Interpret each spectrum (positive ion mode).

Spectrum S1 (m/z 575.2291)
peaks = [(105.034, 2), (215.016, 2), (233.078, 14, "C11H14NaO4+"), (261.110, 42), (262.114, 5), (285.065, 3), (287.058, 2), (334.103, 2), (337.106, 90), (338.108, 24), (339.113, 3), (365.137, 100), (366.100, 2), (366.141, 25), (367.147, 4), (381.044, 2), (391.096, 2)]
C31H36NaO9+; most likely C31H36O9 as [M+Na]+. No structure assigned. Retention 127 s.

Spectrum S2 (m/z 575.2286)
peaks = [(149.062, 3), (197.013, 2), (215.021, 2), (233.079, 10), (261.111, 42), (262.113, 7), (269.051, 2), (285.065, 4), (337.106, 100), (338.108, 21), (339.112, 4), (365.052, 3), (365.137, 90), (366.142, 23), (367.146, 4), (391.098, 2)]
C31H36NaO9+; most likely C31H36O9 as [M+Na]+. No structure assigned. Retention 128 s.

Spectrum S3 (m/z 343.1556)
peaks = [(105.035, 97, "C7H5O+"), (106.038, 5), (110.037, 3), (125.061, 5, "C7H9O2+"), (149.061, 5, "C9H9O2+"), (153.055, 23, "C8H9O3+"), (154.064, 7), (163.076, 100, "C10H11O2+"), (164.079, 11), (170.059, 3), (185.082, 35, "C9H13O4+"), (215.023, 2)]
[M+H]+ of C20H22O5; best candidate, uncertain: Di(propylene glycol) dibenzoate, CC(COCC(C)OC(=O)c1ccccc1)OC(=O)c1ccccc1. Likely class: Benzene and substituted derivatives. Retention 134 s.
Structure candidates for C20H22O5 [M+H]+, most likely first: Di(propylene glycol) dibenzoate, CC(COCC(C)OC(=O)c1ccccc1)OC(=O)c1ccccc1, p=59%; 2-(2-benzoyloxypropoxy)propyl benzoate, CC(COC(=O)c1ccccc1)OCC(C)OC(=O)c1ccccc1, p=11%; 3-(3-benzoyloxypropoxy)propyl benzoate, O=C(OCCCOCCCOC(=O)c1ccccc1)c1ccccc1, p=10%; 2-(1-benzoyloxypropan-2-yloxy)propyl benzoate, CC(COC(=O)c1ccccc1)OC(C)COC(=O)c1ccccc1, p=9%; other, p=11%

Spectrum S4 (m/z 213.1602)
peaks = [(77.041, 10, "C6H5+"), (81.045, 5, "C4H5N2+"), (82.053, 9), (83.061, 7, "C4H7N2+"), (95.051, 14, "C6H7O+"), (105.034, 100, "C7H5O+"), (106.038, 7), (111.053, 2), (119.060, 2), (122.083, 2), (149.060, 39), (150.065, 9), (165.140, 12, "C10H17N2+"), (177.140, 8, "C11H17N2+"), (193.133, 17), (194.139, 3), (195.149, 17, "C11H19N2O+"), (213.159, 4, "C11H21N2O2+ (precursor)")]
Best ion formula, uncertain: C11H21N2O2+. Retention 135 s.

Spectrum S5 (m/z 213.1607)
peaks = [(77.041, 10), (82.054, 3), (84.961, 2), (95.050, 10, "C6H7O+"), (105.035, 100, "C7H5O+"), (105.073, 3), (106.038, 15), (149.060, 48), (150.064, 7), (177.140, 4), (193.132, 4), (195.151, 4, "C11H19N2O+")]
Best ion formula, uncertain: C11H21N2O2+. Retention 140 s.

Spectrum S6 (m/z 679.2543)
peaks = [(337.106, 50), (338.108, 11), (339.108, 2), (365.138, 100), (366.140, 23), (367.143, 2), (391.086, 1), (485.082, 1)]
Candidate ion formulas, none certain: C40H39O10+ (score 0.19, explains 96%). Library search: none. Retention 143 s.

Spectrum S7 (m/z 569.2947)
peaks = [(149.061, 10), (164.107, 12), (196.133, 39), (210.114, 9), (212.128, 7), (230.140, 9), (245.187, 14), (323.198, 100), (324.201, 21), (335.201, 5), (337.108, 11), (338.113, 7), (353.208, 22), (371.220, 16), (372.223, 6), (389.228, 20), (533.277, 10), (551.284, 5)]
Losses from the precursor: C6H12O6 to 389.228, C12H20O10 to 245.187. No confident formula. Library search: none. Retention 144 s.

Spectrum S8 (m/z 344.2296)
peaks = [(89.061, 46, "C4H9O2+"), (90.066, 2), (95.049, 2), (105.035, 100, "C7H5O+"), (106.038, 11), (123.040, 2), (133.087, 38, "C6H13O3+"), (134.090, 4), (163.076, 88, "C10H11O2+"), (164.081, 12), (165.081, 2), (165.140, 2), (177.113, 11, "C8H17O4+"), (197.015, 2), (215.026, 2), (269.058, 2), (315.073, 2), (327.202, 4, "C14H31O8+")]
[M+NH4]+ of C14H30O8, probably heptaethylene glycol, OCCOCCOCCOCCOCCOCCOCCO. Likely class: Organooxygen compounds. Retention 157 s.
Structure candidates for C14H30O8 [M+NH4]+, most likely first: heptaethylene glycol, OCCOCCOCCOCCOCCOCCOCCO, p=89%; other, p=11%

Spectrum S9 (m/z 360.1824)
peaks = [(95.049, 3), (105.034, 77, "C7H5O+"), (106.036, 6), (163.076, 100, "C10H11O2+"), (164.079, 9), (215.022, 5), (303.141, 19)]
[M+NH4]+ of C20H22O5; best candidate, uncertain: Di(propylene glycol) dibenzoate, CC(COCC(C)OC(=O)c1ccccc1)OC(=O)c1ccccc1. Likely class: Benzene and substituted derivatives. Retention 165 s.
Structure candidates for C20H22O5 [M+NH4]+, most likely first: Di(propylene glycol) dibenzoate, CC(COCC(C)OC(=O)c1ccccc1)OC(=O)c1ccccc1, p=62%; 2-(2-benzoyloxypropoxy)propyl benzoate, CC(COC(=O)c1ccccc1)OCC(C)OC(=O)c1ccccc1, p=14%; 2-(1-benzoyloxypropan-2-yloxy)propyl benzoate, CC(COC(=O)c1ccccc1)OC(C)COC(=O)c1ccccc1, p=6%; 3-(3-benzoyloxypropoxy)propyl benzoate, O=C(OCCCOCCCOC(=O)c1ccccc1)c1ccccc1, p=4%; other, p=14%

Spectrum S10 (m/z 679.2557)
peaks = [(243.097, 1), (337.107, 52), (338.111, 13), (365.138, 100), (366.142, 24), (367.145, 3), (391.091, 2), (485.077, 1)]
Candidate ion formulas, none certain: C28H43N2O17+ (score 0.10, explains 100%). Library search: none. Retention 177 s.

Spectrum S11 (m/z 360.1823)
peaks = [(105.035, 87, "C7H5O+"), (106.038, 8), (144.102, 15), (149.059, 5, "C9H9O2+"), (163.076, 100, "C10H11O2+"), (164.076, 11), (170.121, 4), (215.025, 4), (227.175, 4), (285.066, 5)]
[M+NH4]+ of C20H22O5; best candidate, uncertain: Di(propylene glycol) dibenzoate, CC(COCC(C)OC(=O)c1ccccc1)OC(=O)c1ccccc1. Likely class: Benzene and substituted derivatives. Retention 178 s.
Structure candidates for C20H22O5 [M+NH4]+, most likely first: Di(propylene glycol) dibenzoate, CC(COCC(C)OC(=O)c1ccccc1)OC(=O)c1ccccc1, p=62%; 2-(2-benzoyloxypropoxy)propyl benzoate, CC(COC(=O)c1ccccc1)OCC(C)OC(=O)c1ccccc1, p=14%; 2-(1-benzoyloxypropan-2-yloxy)propyl benzoate, CC(COC(=O)c1ccccc1)OC(C)COC(=O)c1ccccc1, p=6%; 3-(3-benzoyloxypropoxy)propyl benzoate, O=C(OCCCOCCCOC(=O)c1ccccc1)c1ccccc1, p=4%; other, p=14%

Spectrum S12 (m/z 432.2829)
peaks = [(87.045, 6, "C4H7O2+"), (89.061, 66, "C4H9O2+"), (90.062, 4), (105.034, 3), (131.072, 5, "C6H11O3+"), (133.087, 100, "C6H13O3+"), (134.090, 5), (149.061, 4, "C9H9O2+"), (151.038, 4, "C8H7O3+"), (175.093, 3), (177.113, 32, "C8H17O4+"), (178.115, 3), (215.024, 3), (221.139, 3), (231.057, 4), (283.175, 3), (327.208, 4), (415.256, 14, "C18H39O10+")]
[M+NH4]+ of C18H38O10, probably Nonaethylene glycol, OCCOCCOCCOCCOCCOCCOCCOCCOCCO. Likely class: Organooxygen compounds. Retention 178 s.
Structure candidates for C18H38O10 [M+NH4]+, most likely first: Nonaethylene glycol, OCCOCCOCCOCCOCCOCCOCCOCCOCCO, p=87%; other, p=13%

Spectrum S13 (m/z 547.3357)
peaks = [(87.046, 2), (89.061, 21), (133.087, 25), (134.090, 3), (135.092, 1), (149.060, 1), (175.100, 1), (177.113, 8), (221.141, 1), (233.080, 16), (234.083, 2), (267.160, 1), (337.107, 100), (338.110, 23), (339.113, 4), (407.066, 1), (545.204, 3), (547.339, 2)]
The ion is C24H51O13+. Some main peaks are unassigned, so the spectrum may be mixed. Retention 198 s.

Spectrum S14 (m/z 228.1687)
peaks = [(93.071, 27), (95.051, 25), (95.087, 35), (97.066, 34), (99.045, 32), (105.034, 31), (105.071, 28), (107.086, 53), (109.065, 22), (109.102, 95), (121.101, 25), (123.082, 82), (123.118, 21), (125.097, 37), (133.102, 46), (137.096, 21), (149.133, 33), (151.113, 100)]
C13H23O3+; most likely C13H22O3 as [M+H]+. No structure assigned. The selected precursor is its M+1 isotope peak. Retention 205 s.

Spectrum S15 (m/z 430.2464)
peaks = [(99.045, 9, "C5H7O2+"), (102.091, 6, "C5H12NO+"), (105.034, 9, "C7H5O+"), (115.040, 13, "C5H7O3+"), (123.117, 16, "C9H15+"), (159.066, 32, "C7H11O4+"), (160.069, 4), (176.095, 4), (202.109, 7, "C9H16NO4+"), (215.022, 4), (216.125, 100, "C10H18NO4+"), (217.127, 10), (233.080, 6, "C13H13O4+"), (242.142, 8, "C12H20NO4+"), (261.121, 4), (285.100, 4), (430.250, 8)]
[M+H]+ of C21H35NO8, probably COC(=O)CCC(=O)OCCN1C(C)(C)CC(OC(=O)CCC(=O)OC)CC1(C)C. Likely class: Carboxylic acids and derivatives. Retention 208 s.
Structure candidates for C21H35NO8 [M+H]+, most likely first: COC(=O)CCC(=O)OCCN1C(C)(C)CC(OC(=O)CCC(=O)OC)CC1(C)C, p=77%; other, p=23%

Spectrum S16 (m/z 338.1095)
peaks = [(73.031, 41), (80.055, 13), (89.061, 65, "C4H9O2+"), (105.034, 34, "C7H5O+"), (133.089, 30), (139.042, 13), (197.014, 12), (263.088, 14), (320.224, 16), (321.223, 24), (338.107, 100, "C12H20NO10+ (precursor)")]
Best ion formula, uncertain: C12H20NO10+. May be an in-source fragment. Retention 213 s.

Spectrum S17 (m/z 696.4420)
peaks = [(89.062, 59), (131.069, 7, "C6H11O3+"), (133.086, 100, "C6H13O3+"), (134.093, 14), (175.095, 9, "C8H15O4+"), (177.113, 59, "C8H17O4+"), (178.119, 12), (221.139, 8, "C10H21O5+"), (337.105, 16), (367.205, 9, "C27H27O+"), (381.191, 9, "C20H29O7+"), (679.421, 28), (680.430, 10), (696.437, 13, "C30H66NO16+ (precursor)")]
Tentatively HO-PEG15-OH, OCCOCCOCCOCCOCCOCCOCCOCCOCCOCCOCCOCCOCCOCCOCCO or a related isomer (C30H62O16, [M+NH4]+). This scan alone may not settle the call. Retention 214 s.
Structure candidates for C30H62O16 [M+NH4]+, most likely first: HO-PEG15-OH, OCCOCCOCCOCCOCCOCCOCCOCCOCCOCCOCCOCCOCCOCCOCCO, p=34%; other, p=66%

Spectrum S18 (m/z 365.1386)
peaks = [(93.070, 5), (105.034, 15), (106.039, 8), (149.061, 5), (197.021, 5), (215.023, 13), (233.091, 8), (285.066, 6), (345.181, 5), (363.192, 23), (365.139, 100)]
Best ion formula, uncertain: C20H22NaO5+. This scan alone may not settle the call. Retention 219 s.

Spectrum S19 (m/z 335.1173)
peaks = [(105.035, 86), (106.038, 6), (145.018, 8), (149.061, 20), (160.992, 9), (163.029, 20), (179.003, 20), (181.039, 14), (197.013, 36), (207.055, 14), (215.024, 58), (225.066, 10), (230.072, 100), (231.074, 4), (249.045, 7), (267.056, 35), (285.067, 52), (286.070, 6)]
Losses from the precursor: C5H8 to 267.056. Candidate ion formulas, none certain: C15H19N4O3S+ (score 0.35, explains 95%). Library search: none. Retention 223 s.

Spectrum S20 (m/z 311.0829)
peaks = [(92.051, 23, "C6H6N+"), (108.046, 40, "C6H6NO+"), (110.061, 3), (125.059, 3), (127.051, 3), (141.054, 3), (149.061, 4, "C9H9O2+"), (154.062, 11, "C6H8N3O2+"), (155.070, 8, "C8H11O3+"), (156.013, 38, "C6H6NO2S+"), (156.078, 100, "C6H10N3O2+"), (157.015, 3), (157.081, 6), (173.059, 7), (218.024, 7, "C6H8N3O4S+"), (230.081, 4), (245.105, 11, "C12H13N4O2+"), (311.083, 17, "C12H15N4O4S+ (precursor)")]
[M+H]+ of C12H14N4O4S, probably Sulfadimethoxine, COc1cc(NS(=O)(=O)c2ccc(N)cc2)nc(OC)n1. Likely class: Benzene and substituted derivatives. Retention 233 s.
Structure candidates for C12H14N4O4S [M+H]+, most likely first: Sulfadimethoxine, COc1cc(NS(=O)(=O)c2ccc(N)cc2)nc(OC)n1, p=79%; sulphamoprine, COc1cc(OC)nc(NS(=O)(=O)c2ccc(N)cc2)n1, p=9%; Sulfadoxine, COc1ncnc(NS(=O)(=O)c2ccc(N)cc2)c1OC, p=5%; other, p=7%

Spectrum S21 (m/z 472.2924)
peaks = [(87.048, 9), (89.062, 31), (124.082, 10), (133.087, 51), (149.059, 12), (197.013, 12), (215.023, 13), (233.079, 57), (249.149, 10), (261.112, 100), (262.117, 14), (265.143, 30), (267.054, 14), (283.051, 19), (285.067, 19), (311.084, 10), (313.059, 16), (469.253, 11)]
Best ion formula, uncertain: C24H42NO8+. This scan alone may not settle the call. Retention 234 s.

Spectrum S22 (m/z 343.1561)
peaks = [(95.052, 2), (105.035, 89, "C7H5O+"), (106.038, 3), (149.058, 3), (149.097, 2), (163.031, 3), (163.076, 100, "C10H11O2+"), (164.080, 10), (165.081, 2), (177.096, 2), (179.002, 2), (181.047, 2), (197.012, 3), (215.022, 4), (230.074, 3), (267.057, 2), (285.066, 3), (341.246, 3)]
[M+H]+ of C20H22O5; best candidate, uncertain: Di(propylene glycol) dibenzoate, CC(COCC(C)OC(=O)c1ccccc1)OC(=O)c1ccccc1. Likely class: Benzene and substituted derivatives. Retention 238 s.
Structure candidates for C20H22O5 [M+H]+, most likely first: Di(propylene glycol) dibenzoate, CC(COCC(C)OC(=O)c1ccccc1)OC(=O)c1ccccc1, p=60%; 2-(2-benzoyloxypropoxy)propyl benzoate, CC(COC(=O)c1ccccc1)OCC(C)OC(=O)c1ccccc1, p=11%; 3-(3-benzoyloxypropoxy)propyl benzoate, O=C(OCCCOCCCOC(=O)c1ccccc1)c1ccccc1, p=10%; 2-(1-benzoyloxypropan-2-yloxy)propyl benzoate, CC(COC(=O)c1ccccc1)OC(C)COC(=O)c1ccccc1, p=9%; other, p=10%

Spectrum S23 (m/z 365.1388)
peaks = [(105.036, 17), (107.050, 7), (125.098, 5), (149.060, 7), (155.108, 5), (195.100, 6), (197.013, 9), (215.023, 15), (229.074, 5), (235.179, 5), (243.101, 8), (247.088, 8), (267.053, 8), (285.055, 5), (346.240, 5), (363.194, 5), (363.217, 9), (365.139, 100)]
Best ion formula, uncertain: C20H22NaO5+. Retention 253 s.

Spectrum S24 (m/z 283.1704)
peaks = [(95.051, 4), (105.034, 16, "C7H5O+"), (107.050, 100, "C7H7O+"), (108.053, 6), (119.087, 3), (121.067, 3), (133.066, 10, "C9H9O+"), (147.081, 8, "C10H11O+"), (149.062, 5, "C9H9O2+"), (160.990, 3), (179.002, 5), (189.128, 3), (197.014, 11), (215.024, 15), (247.077, 2), (263.215, 4), (281.174, 3), (281.223, 4)]
Best ion formula, uncertain: C19H23O2+. This scan alone may not settle the call. Retention 253 s.

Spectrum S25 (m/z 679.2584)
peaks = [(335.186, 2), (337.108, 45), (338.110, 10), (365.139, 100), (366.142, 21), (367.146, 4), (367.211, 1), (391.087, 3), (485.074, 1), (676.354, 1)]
Candidate ion formulas, none certain: C33H43O15+ (score 0.34, explains 93%). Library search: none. Retention 257 s.

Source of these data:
Source: Homo sapiens
Mass spectrometer: maXis
Preparation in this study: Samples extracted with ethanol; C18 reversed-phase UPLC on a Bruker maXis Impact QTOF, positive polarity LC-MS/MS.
Clinical group: healthy late preterm infant
Material: feces
Method: C18 RP-UPLC maXis Impact positive mode
Tags: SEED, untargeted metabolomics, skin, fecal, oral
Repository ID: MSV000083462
